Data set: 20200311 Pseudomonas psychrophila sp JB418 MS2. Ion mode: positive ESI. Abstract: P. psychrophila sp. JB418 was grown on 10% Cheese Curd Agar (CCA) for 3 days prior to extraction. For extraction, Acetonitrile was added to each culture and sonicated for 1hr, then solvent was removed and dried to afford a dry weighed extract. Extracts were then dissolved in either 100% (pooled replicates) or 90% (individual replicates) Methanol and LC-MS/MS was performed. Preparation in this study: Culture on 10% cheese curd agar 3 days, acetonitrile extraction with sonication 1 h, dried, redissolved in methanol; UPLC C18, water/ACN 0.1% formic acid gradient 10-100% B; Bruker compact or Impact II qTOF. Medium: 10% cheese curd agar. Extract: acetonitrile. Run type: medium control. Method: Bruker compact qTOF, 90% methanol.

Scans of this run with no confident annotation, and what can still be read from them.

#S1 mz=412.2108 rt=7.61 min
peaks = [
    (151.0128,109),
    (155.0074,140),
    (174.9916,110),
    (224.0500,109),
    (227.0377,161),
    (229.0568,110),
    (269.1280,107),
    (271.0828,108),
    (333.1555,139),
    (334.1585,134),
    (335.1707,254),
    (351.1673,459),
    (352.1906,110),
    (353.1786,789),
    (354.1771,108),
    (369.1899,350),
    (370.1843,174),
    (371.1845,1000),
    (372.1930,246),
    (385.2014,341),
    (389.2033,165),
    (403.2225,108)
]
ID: Mass differences fit HCN to 385.2014, C2H4O2 to 352.1906. No formula scored well. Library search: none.

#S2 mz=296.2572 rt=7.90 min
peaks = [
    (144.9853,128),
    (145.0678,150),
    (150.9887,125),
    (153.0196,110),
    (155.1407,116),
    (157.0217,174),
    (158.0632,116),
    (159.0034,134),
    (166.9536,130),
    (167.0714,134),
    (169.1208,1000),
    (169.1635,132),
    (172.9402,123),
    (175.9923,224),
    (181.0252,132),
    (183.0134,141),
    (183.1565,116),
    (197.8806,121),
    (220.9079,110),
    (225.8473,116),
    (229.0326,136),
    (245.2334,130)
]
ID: Ion formula probably C18H34NO2+. A better scan would help confirm this. Much of the strong signal is not assigned to this ion.

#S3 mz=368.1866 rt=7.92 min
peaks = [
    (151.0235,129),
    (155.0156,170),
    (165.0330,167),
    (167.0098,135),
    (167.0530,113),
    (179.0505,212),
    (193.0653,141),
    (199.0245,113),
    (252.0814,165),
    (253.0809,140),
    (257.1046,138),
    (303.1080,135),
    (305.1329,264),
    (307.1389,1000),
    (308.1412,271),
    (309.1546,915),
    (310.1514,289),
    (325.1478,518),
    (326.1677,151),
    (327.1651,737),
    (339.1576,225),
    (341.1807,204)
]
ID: Ion formula probably C22H26NO4+. A better scan would help confirm this. Much of the strong signal is not assigned to this ion.

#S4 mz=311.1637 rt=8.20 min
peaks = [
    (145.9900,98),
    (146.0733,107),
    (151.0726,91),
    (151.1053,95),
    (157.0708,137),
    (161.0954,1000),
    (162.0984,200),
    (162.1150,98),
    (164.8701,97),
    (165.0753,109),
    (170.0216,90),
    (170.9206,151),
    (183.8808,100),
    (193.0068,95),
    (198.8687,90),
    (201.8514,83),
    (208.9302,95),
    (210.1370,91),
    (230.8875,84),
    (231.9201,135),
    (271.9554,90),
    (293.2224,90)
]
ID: Likely formula C20H22O3 ([M+H]+, ion C20H23O3+).
Peaks:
- 146.0733 C10H10O+•
- 161.0954 C11H13O+ (C9H10O2 lost)

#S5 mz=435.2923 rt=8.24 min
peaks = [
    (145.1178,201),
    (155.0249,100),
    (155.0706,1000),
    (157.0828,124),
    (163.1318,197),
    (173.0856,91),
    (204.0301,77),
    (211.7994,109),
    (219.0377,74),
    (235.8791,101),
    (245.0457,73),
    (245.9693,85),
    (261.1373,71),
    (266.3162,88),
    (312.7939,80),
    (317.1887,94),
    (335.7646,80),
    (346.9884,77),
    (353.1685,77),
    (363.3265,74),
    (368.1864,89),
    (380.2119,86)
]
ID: Ion formula probably C22H43O8+. A better scan would help confirm this.
Ranked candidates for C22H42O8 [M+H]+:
- Bis[2-(2-butoxyethoxy)ethyl] hexandioate, CCCCOCCOCCOC(=O)CCCCC(=O)OCCOCCOCCCC (0.13)
- CCCCCCCCCCCC(=O)OCC(O)C1OCC(OCCO)C1OCCO (0.10)
- not listed (0.77)
Peaks:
- 155.0706 C8H11O3+
- 163.1318 C8H19O3+

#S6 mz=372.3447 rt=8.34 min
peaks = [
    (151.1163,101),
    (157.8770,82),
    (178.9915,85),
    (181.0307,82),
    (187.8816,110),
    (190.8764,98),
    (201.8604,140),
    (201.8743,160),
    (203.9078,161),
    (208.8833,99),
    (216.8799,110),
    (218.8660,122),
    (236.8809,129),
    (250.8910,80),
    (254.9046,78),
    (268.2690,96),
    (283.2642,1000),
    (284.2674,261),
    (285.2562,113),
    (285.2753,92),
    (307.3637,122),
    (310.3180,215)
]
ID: Ion formula probably C22H46NO3+. A better scan would help confirm this. Much of the strong signal is not assigned to this ion.

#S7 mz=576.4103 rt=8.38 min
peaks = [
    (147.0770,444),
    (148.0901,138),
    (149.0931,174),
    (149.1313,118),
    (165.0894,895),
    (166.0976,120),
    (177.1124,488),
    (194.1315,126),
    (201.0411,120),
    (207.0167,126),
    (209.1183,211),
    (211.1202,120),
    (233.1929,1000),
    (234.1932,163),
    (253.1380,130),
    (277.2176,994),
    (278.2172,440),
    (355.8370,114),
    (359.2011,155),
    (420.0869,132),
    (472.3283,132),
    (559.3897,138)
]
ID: Ion formula probably C30H58NO9+.

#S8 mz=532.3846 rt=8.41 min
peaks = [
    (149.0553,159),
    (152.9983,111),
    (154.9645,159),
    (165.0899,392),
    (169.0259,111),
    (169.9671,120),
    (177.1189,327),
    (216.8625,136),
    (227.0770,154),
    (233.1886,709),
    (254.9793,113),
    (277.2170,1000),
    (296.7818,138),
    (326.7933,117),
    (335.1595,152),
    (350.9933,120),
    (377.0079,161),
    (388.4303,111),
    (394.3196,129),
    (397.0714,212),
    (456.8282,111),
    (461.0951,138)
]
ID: Ion formula probably C28H54NO8+. Much of the strong signal is not assigned to this ion.

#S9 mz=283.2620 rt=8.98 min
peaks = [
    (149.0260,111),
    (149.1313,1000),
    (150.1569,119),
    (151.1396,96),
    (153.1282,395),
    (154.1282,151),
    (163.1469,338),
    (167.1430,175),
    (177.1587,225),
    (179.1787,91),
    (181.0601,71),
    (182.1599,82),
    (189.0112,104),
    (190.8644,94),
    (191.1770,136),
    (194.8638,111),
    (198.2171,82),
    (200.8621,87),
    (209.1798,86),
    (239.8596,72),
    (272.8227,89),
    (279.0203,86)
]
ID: Ion formula probably C18H35O2+. Likely class: Fatty Acyls.
Peaks:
- 149.1313 C11H17+ (C7H18O2 lost)
- 153.1282 C10H17O+ (C8H18O lost)
- 167.1430 C11H19O+ (C7H16O lost)
- 179.1787 C13H23+ (C5H12O2 lost)

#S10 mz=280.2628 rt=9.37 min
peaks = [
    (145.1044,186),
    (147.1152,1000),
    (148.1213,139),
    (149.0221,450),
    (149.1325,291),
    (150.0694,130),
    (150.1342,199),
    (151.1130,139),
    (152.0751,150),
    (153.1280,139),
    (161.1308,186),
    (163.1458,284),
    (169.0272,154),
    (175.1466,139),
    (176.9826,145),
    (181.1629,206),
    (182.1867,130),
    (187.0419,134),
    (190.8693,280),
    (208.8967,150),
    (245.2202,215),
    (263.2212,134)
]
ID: Ion formula probably C18H34NO+. Much of the strong signal is not assigned to this ion.

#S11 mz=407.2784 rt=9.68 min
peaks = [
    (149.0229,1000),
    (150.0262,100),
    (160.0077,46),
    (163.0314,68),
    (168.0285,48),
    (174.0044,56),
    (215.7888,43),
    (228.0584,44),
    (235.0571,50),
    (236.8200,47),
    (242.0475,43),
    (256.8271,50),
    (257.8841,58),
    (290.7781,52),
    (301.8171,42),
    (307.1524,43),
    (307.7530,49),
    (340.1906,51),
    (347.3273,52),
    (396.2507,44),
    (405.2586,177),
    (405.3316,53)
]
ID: Ion formula probably C24H39O5+. Likely class: Benzene and substituted derivatives.
Peaks:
- 149.0229 C8H5O3+
- 307.1524 C17H23O5+ (C7H16 lost)

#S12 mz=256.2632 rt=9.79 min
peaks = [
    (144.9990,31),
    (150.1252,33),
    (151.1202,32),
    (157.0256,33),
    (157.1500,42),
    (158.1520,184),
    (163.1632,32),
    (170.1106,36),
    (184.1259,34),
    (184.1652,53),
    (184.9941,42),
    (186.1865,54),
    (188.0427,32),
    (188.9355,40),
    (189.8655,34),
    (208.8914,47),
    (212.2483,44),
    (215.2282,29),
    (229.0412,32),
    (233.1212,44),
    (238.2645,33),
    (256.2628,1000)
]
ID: Ion formula probably C16H34NO+.

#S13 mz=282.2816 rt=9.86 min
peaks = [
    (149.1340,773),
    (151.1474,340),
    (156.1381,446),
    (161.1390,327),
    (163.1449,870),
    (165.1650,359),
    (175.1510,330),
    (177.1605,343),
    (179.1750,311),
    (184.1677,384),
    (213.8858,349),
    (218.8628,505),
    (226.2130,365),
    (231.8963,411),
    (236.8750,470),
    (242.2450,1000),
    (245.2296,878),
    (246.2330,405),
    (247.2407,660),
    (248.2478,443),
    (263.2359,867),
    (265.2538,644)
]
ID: Mass differences fit NH3 to 265.2538. No formula scored well. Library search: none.

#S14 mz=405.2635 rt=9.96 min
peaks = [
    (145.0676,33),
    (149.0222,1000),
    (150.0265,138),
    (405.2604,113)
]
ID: Ion formula probably C24H37O5+.
Peaks:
- 149.0222 C8H5O3+
- 405.2604 precursor

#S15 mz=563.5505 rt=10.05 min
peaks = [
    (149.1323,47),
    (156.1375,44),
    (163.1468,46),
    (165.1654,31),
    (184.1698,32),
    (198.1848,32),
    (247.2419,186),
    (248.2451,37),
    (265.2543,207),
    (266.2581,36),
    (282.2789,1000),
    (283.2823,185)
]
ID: Ion formula probably C36H71N2O2+. The call may need more than this one scan.
Peaks:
- 149.1323 C11H17+
- 156.1375 C9H18NO+
- 247.2419 C18H31+
- 282.2789 C18H36NO+

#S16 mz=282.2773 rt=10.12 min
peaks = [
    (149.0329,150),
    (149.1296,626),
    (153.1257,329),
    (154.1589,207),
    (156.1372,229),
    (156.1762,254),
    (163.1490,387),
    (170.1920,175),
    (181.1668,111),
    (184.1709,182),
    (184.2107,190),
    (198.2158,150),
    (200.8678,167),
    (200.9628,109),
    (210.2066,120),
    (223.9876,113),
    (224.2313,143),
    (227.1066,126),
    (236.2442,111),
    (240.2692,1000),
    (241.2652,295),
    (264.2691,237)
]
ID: Ion formula probably C18H36NO+. A better scan would help confirm this. Much of the strong signal is not assigned to this ion.

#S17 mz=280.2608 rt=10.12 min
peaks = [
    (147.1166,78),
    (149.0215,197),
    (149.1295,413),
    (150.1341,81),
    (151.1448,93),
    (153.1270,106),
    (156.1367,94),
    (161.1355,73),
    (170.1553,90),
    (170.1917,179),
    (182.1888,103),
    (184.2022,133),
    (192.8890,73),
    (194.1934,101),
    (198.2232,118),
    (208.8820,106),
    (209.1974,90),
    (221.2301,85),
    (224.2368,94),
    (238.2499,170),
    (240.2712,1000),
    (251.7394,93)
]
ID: Mass differences fit C2H2O to 238.2499. No formula scored well. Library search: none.

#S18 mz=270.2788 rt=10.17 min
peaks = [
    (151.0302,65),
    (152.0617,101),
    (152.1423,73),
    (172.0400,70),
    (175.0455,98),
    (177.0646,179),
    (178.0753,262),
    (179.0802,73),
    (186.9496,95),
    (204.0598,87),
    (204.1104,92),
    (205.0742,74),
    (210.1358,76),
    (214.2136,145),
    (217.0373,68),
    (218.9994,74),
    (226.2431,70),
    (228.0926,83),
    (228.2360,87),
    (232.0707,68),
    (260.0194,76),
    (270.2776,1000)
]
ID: Ion formula probably C17H36NO+. A better scan would help confirm this.

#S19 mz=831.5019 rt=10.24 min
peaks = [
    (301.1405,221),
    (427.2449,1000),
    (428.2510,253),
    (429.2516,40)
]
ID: The ion is C48H72NaO10+. A better scan would help confirm this.
Peaks:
- 301.1405 C16H22NaO4+

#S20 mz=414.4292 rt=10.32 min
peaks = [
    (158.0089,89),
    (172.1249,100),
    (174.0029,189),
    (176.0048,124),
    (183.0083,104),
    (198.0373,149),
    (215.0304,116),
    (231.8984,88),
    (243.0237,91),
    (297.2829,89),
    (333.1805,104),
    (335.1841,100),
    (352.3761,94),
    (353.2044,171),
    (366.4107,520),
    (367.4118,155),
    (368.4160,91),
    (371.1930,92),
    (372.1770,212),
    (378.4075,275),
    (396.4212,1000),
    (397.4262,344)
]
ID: Ion formula probably C26H56NO2+.
Peaks:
- 366.4107 C25H52N+ (CH4O2 lost)
- 378.4075 C26H52N+ (2 H2O lost)
- 396.4212 C26H54NO+ (H2O lost)

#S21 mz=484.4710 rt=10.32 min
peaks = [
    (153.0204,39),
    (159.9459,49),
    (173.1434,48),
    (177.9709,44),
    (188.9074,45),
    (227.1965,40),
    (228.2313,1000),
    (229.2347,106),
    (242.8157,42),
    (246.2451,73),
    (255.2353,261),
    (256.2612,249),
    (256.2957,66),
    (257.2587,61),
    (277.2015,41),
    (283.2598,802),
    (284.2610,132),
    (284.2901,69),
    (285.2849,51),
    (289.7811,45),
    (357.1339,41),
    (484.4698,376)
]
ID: Ion formula probably C30H62NO3+. A better scan would help confirm this.

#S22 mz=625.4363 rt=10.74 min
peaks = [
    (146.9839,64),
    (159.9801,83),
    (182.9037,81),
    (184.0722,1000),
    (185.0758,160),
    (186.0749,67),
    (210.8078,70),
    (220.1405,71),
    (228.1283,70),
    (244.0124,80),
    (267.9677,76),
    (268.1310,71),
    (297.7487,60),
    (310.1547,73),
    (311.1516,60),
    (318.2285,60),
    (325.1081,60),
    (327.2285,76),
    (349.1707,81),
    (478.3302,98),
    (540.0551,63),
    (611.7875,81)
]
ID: Tentatively the lipid SM 29:5;O2 (C34H61N2O6P, [M+H]+).
Peaks:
- 146.9839 C4H4O4P+
- 159.9801 C4H3NO4P+
- 184.0722 C5H15NO4P+
- 268.1310 C10H23NO5P+
- 310.1547 C16H25NO3P+
- 311.1516 C15H24N2O3P+
